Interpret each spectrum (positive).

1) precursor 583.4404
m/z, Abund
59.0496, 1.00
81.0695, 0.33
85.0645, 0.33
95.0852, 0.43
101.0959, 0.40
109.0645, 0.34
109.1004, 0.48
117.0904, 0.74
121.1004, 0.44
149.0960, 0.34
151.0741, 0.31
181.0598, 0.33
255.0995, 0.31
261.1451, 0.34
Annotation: Likely formula C30H62O10 ([M+H]+, ion C30H63O10+). This scan alone may not settle the call. (p = 0.83). tR 9.7 min.
Candidates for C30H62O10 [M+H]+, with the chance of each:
CC(O)COC(C)COC(C)COC(C)COC(C)COC(C)COC(C)COC(C)COC(C)COC(C)C (in silico) 0.11
CCCCCCCCCCOCC(C)OCC(C)OCCOCCOCCOCCOCCOCCOCCO 0.05
other 0.84
Fragment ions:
151.0741 C9H11O2+
149.0960 C10H13O+
121.1004 C9H13+
117.0904 C6H13O2+
109.1004 C8H13+
109.0645 C7H9O+
101.0959 C6H13O+
95.0852 C7H11+
85.0645 C5H9O+
81.0695 C6H9+
59.0496 C3H7O+

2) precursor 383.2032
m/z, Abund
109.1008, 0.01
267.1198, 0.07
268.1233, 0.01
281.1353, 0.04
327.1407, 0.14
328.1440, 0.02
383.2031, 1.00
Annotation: [M+Na]+ of C18H32O7, probably Tributyl citrate, CCCCOC(=O)CC(O)(CC(=O)OCCCC)C(=O)OCCCC. (p = 0.86). tR 9.7 min.
Candidates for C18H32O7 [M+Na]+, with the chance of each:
Tributyl citrate, CCCCOC(=O)CC(O)(CC(=O)OCCCC)C(=O)OCCCC 0.86
tris(2-methylpropyl) 2-hydroxypropane-1,2,3-tricarboxylate, CC(C)COC(=O)CC(O)(CC(=O)OCC(C)C)C(=O)OCC(C)C 0.06
other 0.08
Fragment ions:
383.2031 precursor
327.1407 C14H24NaO7+
281.1353 C13H22NaO5+
267.1198 C12H20NaO5+
109.1008 C8H13+

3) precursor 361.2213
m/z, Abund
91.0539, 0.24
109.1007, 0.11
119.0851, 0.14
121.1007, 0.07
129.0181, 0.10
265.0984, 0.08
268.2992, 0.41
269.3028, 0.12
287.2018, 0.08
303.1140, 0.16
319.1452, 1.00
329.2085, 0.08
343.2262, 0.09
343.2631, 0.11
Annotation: Likely formula C18H32O7 ([M+H]+, ion C18H33O7+). tR 9.7 min.

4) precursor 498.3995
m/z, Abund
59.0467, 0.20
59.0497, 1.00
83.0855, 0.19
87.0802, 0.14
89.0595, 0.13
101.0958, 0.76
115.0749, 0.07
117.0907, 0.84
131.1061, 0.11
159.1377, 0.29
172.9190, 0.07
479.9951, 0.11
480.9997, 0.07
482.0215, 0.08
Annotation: Tentative composition C25H56NO8+. This scan alone may not settle the call. (p = 0.73). tR 9.7 min.
Candidates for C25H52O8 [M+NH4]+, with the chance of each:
CCCCCCCCCCCOCCOCCOCCOCCOCCOCCOCCO 0.24
CCCCCCCCCCCCOCC(O)COCCOCCOCCOCCOCCO 0.05
other 0.71
Fragment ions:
159.1377 C9H19O2+
131.1061 C7H15O2+
117.0907 C6H13O2+
115.0749 C6H11O2+
101.0958 C6H13O+
89.0595 C4H9O2+
87.0802 C5H11O+
83.0855 C6H11+
59.0497 C3H7O+

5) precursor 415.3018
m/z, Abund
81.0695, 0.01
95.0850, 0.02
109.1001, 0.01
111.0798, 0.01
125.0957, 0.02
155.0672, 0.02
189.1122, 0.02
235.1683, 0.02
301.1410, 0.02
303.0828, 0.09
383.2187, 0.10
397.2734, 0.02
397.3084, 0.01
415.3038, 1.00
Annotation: Composition C21H44NaO6+; not identified further. Another ion of the same compound would help confirm this. tR 9.8 min.

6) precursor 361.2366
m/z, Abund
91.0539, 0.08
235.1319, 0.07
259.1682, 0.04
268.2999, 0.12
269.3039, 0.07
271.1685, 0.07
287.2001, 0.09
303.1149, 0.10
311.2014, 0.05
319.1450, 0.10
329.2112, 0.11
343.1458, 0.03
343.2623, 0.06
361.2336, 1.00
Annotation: Losses from the precursor: CH4O to 329.2112. Fragments with one fitting formula: 91.0539 C7H7+. Often a marker: 91.0539 (benzyl or tropylium); isomers are possible. tR 9.8 min.

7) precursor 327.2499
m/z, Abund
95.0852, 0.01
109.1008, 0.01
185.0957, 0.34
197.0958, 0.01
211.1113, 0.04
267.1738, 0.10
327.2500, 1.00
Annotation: Composition C17H36NaO4+; not identified further. Another ion of the same compound would help confirm this. tR 9.9 min.

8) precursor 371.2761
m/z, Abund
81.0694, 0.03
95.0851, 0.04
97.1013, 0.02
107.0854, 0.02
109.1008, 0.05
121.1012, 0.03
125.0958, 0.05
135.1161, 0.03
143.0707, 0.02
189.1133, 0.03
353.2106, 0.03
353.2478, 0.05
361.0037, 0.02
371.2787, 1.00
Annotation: Tentative composition C21H39O5+. (p = 0.78). tR 9.9 min.
Fragment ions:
371.2787 precursor
143.0707 C7H11O3+
135.1161 C10H15+
125.0958 C8H13O+
121.1012 C9H13+
109.1008 C8H13+
107.0854 C8H11+
97.1013 C7H13+
95.0851 C7H11+
81.0694 C6H9+

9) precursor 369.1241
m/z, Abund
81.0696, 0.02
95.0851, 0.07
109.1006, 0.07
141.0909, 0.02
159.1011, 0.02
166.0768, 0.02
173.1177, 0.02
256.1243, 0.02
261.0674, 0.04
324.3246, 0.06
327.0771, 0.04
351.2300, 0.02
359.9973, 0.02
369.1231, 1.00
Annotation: Likely formula C21H21O4P ([M+H]+, ion C21H22O4P+). This scan alone may not settle the call. (p = 0.91). tR 10.0 min.
Candidates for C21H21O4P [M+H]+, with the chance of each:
Tri-o-tolyl phosphate, Cc1ccccc1OP(=O)(Oc1ccccc1C)Oc1ccccc1C 0.30
Tris(4-methylphenyl) phosphate, Cc1ccc(OP(=O)(Oc2ccc(C)cc2)Oc2ccc(C)cc2)cc1 0.30
Tri-m-Tolyl Phosphate, Cc1cccc(OP(=O)(Oc2cccc(C)c2)Oc2cccc(C)c2)c1 0.09
other 0.31
Fragment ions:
369.1231 precursor
327.0771 C18H16O4P+
261.0674 C14H14O3P+
256.1243 C20H16+•
166.0768 C13H10+•
109.1006 C8H13+
95.0851 C7H11+
81.0696 C6H9+

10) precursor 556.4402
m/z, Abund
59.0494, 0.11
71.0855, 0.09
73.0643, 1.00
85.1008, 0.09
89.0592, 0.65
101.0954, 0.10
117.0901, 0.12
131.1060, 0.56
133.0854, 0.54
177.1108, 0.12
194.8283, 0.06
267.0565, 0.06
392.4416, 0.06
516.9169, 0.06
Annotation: Likely Octaethylene glycol monododecyl ether, CCCCCCCCCCCCOCCOCCOCCOCCOCCOCCOCCOCCO or a close isomer (C28H58O9, [M+NH4]+). Class: Organooxygen compounds. (p = 0.71). tR 10.1 min.
Candidates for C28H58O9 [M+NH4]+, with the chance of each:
Octaethylene glycol monododecyl ether, CCCCCCCCCCCCOCCOCCOCCOCCOCCOCCOCCOCCO 0.71
CCCCCCCCCCOCCOCCOCCOCCOCCOCCOCCOCCOCC 0.04
other 0.25
Fragment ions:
177.1108 C8H17O4+
133.0854 C6H13O3+
131.1060 C7H15O2+
117.0901 C6H13O2+
101.0954 C6H13O+
89.0592 C4H9O2+
85.1008 C6H13+
73.0643 C4H9O+
71.0855 C5H11+
59.0494 C3H7O+

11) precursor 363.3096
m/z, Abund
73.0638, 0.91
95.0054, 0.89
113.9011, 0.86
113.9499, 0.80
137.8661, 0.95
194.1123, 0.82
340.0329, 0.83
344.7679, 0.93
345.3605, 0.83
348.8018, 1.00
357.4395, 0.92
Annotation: Composition C20H43O5+; not identified further. This scan alone may not settle the call. tR 10.2 min.

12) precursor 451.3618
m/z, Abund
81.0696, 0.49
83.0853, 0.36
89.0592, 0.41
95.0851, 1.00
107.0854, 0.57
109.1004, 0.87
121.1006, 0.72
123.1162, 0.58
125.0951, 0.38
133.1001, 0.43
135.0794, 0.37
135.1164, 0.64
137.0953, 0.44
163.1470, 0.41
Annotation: [M+H]+ of C24H50O7; a weak lead is Hexaethylene glycol monododecyl ether, CCCCCCCCCCCCOCCOCCOCCOCCOCCOCCO or something close to it. Class: Organooxygen compounds. This scan alone may not settle the call. (p = 0.50). tR 10.2 min.
Candidates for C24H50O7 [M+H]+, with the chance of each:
Hexaethylene glycol monododecyl ether, CCCCCCCCCCCCOCCOCCOCCOCCOCCOCCO 0.50
other 0.50
Fragment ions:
163.1470 C12H19+
137.0953 C9H13O+
135.1164 C10H15+
135.0794 C9H11O+
133.1001 C10H13+
125.0951 C8H13O+
123.1162 C9H15+
121.1006 C9H13+
109.1004 C8H13+
107.0854 C8H11+
95.0851 C7H11+
83.0853 C6H11+
81.0696 C6H9+

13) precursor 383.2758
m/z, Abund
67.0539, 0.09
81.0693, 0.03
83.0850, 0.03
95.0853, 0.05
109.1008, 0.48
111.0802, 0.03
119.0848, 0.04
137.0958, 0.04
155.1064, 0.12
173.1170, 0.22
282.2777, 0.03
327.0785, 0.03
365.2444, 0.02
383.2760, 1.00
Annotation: Tentative composition C20H40NaO5+. (p = 0.51). tR 10.3 min.
Fragment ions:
383.2760 precursor
173.1170 C9H17O3+
155.1064 C9H15O2+
137.0958 C9H13O+
119.0848 C9H11+
111.0802 C7H11O+
109.1008 C8H13+
95.0853 C7H11+
83.0850 C6H11+
81.0693 C6H9+
67.0539 C5H7+

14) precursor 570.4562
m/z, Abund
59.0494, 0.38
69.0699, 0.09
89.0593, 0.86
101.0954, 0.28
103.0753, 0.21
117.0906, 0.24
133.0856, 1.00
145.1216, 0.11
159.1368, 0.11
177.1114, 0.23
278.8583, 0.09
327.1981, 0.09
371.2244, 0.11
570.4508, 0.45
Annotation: [M+NH4]+ of C29H60O9; a weak lead is CCCCCCCCCCCCCOCCOCCOCCOCCOCCOCCOCCOCCO or something close to it. This scan alone may not settle the call. (p = 0.52). tR 10.3 min.
Candidates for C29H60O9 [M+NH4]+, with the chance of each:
CCCCCCCCCCCCCOCCOCCOCCOCCOCCOCCOCCOCCO 0.37
CC(C)CCCCCCCCCCOCCOCCOCCOCCOCCOCCOCCOCCO 0.09
other 0.54
Fragment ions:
570.4508 precursor
177.1114 C8H17O4+
159.1368 C9H19O2+
145.1216 C8H17O2+
133.0856 C6H13O3+
117.0906 C6H13O2+
103.0753 C5H11O2+
101.0954 C6H13O+
89.0593 C4H9O2+
69.0699 C5H9+
59.0494 C3H7O+

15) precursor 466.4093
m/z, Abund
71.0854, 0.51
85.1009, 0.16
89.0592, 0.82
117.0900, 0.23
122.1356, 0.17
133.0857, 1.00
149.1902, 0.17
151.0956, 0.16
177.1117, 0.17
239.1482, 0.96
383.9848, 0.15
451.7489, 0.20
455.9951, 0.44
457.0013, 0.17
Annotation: [M+NH4]+ of C25H52O6; a weak lead is CCCCCCCCCCCCCCCOCCOCCOCCOCCOCCO or something close to it. (p = 0.50). tR 10.4 min.
Candidates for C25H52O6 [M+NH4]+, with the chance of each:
CCCCCCCCCCCCCCCOCCOCCOCCOCCOCCO 0.42
other 0.58
Fragment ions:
239.1482 C10H23O6+
151.0956 C6H15O4+
117.0900 C6H13O2+
85.1009 C6H13+
71.0854 C5H11+

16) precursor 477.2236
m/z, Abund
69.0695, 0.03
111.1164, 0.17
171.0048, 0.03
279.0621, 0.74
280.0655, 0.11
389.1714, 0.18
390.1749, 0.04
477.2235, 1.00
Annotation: [M+Na]+ of C27H34O6; a weak lead is CC(C)C(=O)OCC(C)(C)C(OC(=O)c1ccccc1C(=O)OCc1ccccc1)C(C)C or something close to it. (p = 0.56). tR 10.4 min.
Candidates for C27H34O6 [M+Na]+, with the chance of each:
CC(C)C(=O)OCC(C)(C)C(OC(=O)c1ccccc1C(=O)OCc1ccccc1)C(C)C 0.56
CCCC(=O)OCC(C)(C)C(OC(=O)c1ccccc1C(=O)OCc1ccccc1)C(C)C 0.08
CC(C)C(=O)OC(C(C)C)C(C)(C)COC(=O)c1ccccc1C(=O)OCc1ccccc1 (in silico) 0.03
other 0.33
Fragment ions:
477.2235 precursor
389.1714 C23H26NaO4+
279.0621 C15H12NaO4+
111.1164 C8H15+
69.0695 C5H9+

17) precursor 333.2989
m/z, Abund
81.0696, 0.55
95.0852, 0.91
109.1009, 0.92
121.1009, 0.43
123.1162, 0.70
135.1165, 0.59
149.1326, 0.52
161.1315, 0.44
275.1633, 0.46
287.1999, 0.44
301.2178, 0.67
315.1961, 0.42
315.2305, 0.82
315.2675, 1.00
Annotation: Likely formula C19H40O4 ([M+H]+, ion C19H41O4+). This scan alone may not settle the call. (p = 0.88). tR 10.5 min.
Candidates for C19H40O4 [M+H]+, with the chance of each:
2-[2-(2-tridecoxyethoxy)ethoxy]ethanol, CCCCCCCCCCCCCOCCOCCOCCO 0.21
other 0.79
Fragment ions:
161.1315 C12H17+
149.1326 C11H17+
135.1165 C10H15+
123.1162 C9H15+
121.1009 C9H13+
109.1009 C8H13+
95.0852 C7H11+
81.0696 C6H9+

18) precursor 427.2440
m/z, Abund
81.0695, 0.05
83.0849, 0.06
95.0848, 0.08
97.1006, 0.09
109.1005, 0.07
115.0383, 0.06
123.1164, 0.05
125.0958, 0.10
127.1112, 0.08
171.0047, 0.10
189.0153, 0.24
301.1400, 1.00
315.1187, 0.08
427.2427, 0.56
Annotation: Likely formula C24H36O5 ([M+Na]+, ion C24H36NaO5+). (p = 0.76). tR 10.5 min.
Candidates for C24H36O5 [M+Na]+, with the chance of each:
2-O-octanoyl 1-O-octyl benzene-1,2-dicarboxylate, CCCCCCCCOC(=O)c1ccccc1C(=O)OC(=O)CCCCCCC 0.38
other 0.62
Fragment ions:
427.2427 precursor
315.1187 C16H20NaO5+
301.1400 C16H22NaO4+
189.0153 C8H6NaO4+
127.1112 C8H15O+
125.0958 C8H13O+
123.1164 C9H15+
115.0383 C5H7O3+
109.1005 C8H13+
97.1006 C7H13+
95.0848 C7H11+
83.0849 C6H11+
81.0695 C6H9+

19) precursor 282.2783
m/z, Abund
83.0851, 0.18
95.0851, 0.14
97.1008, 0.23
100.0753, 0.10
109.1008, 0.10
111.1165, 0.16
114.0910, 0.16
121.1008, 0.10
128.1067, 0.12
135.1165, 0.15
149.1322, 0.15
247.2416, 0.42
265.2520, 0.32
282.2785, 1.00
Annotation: A weak lead: FA 18:1 amide, C18H35NO, [M+H]+. (p = 0.51). tR 10.5 min.
Fragment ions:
282.2785 precursor
265.2520 C18H33O+
247.2416 C18H31+
149.1322 C11H17+
135.1165 C10H15+
128.1067 C7H14NO+
121.1008 C9H13+
114.0910 C6H12NO+
111.1165 C8H15+
109.1008 C8H13+
100.0753 C5H10NO+
97.1008 C7H13+
95.0851 C7H11+
83.0851 C6H11+

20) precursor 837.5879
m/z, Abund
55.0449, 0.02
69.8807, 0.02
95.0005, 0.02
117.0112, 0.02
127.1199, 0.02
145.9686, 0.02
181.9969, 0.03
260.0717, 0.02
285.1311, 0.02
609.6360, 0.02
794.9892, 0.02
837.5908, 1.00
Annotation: Tentative composition C42H86NaO14+. Another ion of the same compound would help confirm this. tR 10.6 min.

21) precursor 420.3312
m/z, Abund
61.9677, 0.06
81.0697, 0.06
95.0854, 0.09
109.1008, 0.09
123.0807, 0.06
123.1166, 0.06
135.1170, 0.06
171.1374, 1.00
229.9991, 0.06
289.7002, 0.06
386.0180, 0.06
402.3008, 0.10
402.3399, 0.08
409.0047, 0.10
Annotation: Tentative composition C22H46NO6+. (p = 0.57). tR 10.6 min.
Fragment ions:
171.1374 C10H19O2+
135.1170 C10H15+
123.1166 C9H15+
123.0807 C8H11O+
109.1008 C8H13+
95.0854 C7H11+
81.0697 C6H9+

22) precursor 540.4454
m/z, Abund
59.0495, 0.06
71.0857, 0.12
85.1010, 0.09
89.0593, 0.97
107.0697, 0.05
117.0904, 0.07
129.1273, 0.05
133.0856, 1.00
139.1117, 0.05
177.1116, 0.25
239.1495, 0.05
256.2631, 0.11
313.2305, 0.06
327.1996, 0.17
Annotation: [M+NH4]+ of C28H58O8; a weak lead is CCCCCCCCCCCCCCOCCOCCOCCOCCOCCOCCOCCO or something close to it. Class: Organooxygen compounds. (p = 0.57). tR 10.7 min.
Candidates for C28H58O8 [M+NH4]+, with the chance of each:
CCCCCCCCCCCCCCOCCOCCOCCOCCOCCOCCOCCO 0.57
other 0.43
Fragment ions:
327.1996 C14H31O8+
256.2631 C16H34NO+
139.1117 C9H15O+
129.1273 C8H17O+
117.0904 C6H13O2+
107.0697 C4H11O3+
85.1010 C6H13+
71.0857 C5H11+
59.0495 C3H7O+

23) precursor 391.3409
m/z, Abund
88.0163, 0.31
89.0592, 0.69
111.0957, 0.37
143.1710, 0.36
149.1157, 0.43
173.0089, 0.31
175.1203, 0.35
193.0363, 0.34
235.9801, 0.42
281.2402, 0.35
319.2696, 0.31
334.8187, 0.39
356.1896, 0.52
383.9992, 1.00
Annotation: Composition C22H47O5+; not identified further. This scan alone may not settle the call. tR 10.7 min.

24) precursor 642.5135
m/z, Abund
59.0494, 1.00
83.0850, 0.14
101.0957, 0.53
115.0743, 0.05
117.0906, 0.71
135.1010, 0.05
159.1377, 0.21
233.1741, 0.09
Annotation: Likely formula C33H68O10 ([M+NH4]+, ion C33H72NO10+). (p = 0.79). tR 10.8 min.
Fragment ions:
233.1741 C12H25O4+
159.1377 C9H19O2+
135.1010 C6H15O3+
117.0906 C6H13O2+
115.0743 C6H11O2+
101.0957 C6H13O+
83.0850 C6H11+
59.0494 C3H7O+

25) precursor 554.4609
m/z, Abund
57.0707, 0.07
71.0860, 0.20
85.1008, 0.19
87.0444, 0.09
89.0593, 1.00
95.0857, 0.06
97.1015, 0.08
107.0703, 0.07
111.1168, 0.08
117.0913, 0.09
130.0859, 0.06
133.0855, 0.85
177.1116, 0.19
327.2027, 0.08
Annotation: [M+NH4]+ of C29H60O8; a weak lead is CCCCCCCCCCCCCCCOCCOCCOCCOCCOCCOCCOCCO or something close to it. (p = 0.63). tR 10.9 min.
Candidates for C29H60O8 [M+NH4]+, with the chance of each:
CCCCCCCCCCCCCCCOCCOCCOCCOCCOCCOCCOCCO 0.63
other 0.37
Fragment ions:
117.0913 C6H13O2+
111.1168 C8H15+
107.0703 C4H11O3+
97.1015 C7H13+
95.0857 C7H11+
87.0444 C4H7O2+
85.1008 C6H13+
71.0860 C5H11+

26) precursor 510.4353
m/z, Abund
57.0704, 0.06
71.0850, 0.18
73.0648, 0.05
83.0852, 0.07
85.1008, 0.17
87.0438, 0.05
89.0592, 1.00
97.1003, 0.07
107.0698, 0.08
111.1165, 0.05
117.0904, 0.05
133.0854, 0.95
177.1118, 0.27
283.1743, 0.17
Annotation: [M+NH4]+ of C27H56O7; a weak lead is CCCCCCCCCCCCCCCOCCOCCOCCOCCOCCOCCO or something close to it. (p = 0.62). tR 10.9 min.
Candidates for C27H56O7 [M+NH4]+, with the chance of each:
CCCCCCCCCCCCCCCOCCOCCOCCOCCOCCOCCO 0.62
other 0.38
Fragment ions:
283.1743 C12H27O7+
117.0904 C6H13O2+
111.1165 C8H15+
107.0698 C4H11O3+
97.1003 C7H13+
87.0438 C4H7O2+
85.1008 C6H13+
83.0852 C6H11+
73.0648 C4H9O+
71.0850 C5H11+
57.0704 C4H9+

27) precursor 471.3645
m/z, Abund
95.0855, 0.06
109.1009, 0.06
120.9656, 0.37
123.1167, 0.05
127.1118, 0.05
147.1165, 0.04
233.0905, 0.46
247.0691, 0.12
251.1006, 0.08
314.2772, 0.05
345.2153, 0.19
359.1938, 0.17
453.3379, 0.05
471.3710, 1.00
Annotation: Fragments with one fitting formula: 147.1165 C11H15+, 127.1118 C8H15O+, 123.1167 C9H15+, 109.1009 C8H13+, 95.0855 C7H11+. tR 11.0 min.

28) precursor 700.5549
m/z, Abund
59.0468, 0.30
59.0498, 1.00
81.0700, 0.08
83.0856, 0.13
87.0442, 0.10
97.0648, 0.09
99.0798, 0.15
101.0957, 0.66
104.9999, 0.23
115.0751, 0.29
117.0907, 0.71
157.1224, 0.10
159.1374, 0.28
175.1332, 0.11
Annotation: Likely formula C36H74O11 ([M+NH4]+, ion C36H78NO11+). (p = 0.82). tR 11.0 min.
Fragment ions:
175.1332 C9H19O3+
159.1374 C9H19O2+
157.1224 C9H17O2+
117.0907 C6H13O2+
115.0751 C6H11O2+
101.0957 C6H13O+
99.0798 C6H11O+
97.0648 C6H9O+
87.0442 C4H7O2+
83.0856 C6H11+
81.0700 C6H9+
59.0498 C3H7O+

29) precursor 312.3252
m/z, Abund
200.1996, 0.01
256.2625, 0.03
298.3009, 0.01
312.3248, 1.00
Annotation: Likely formula C20H41NO ([M+H]+, ion C20H42NO+). (p = 0.74). tR 11.1 min.
Fragment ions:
312.3248 precursor
256.2625 C16H34NO+
200.1996 C12H26NO+

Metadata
Source given for the study: environmental samples
Acquired on: LTQ Orbitrap Elite
Material: sea spray aerosol on filter
Data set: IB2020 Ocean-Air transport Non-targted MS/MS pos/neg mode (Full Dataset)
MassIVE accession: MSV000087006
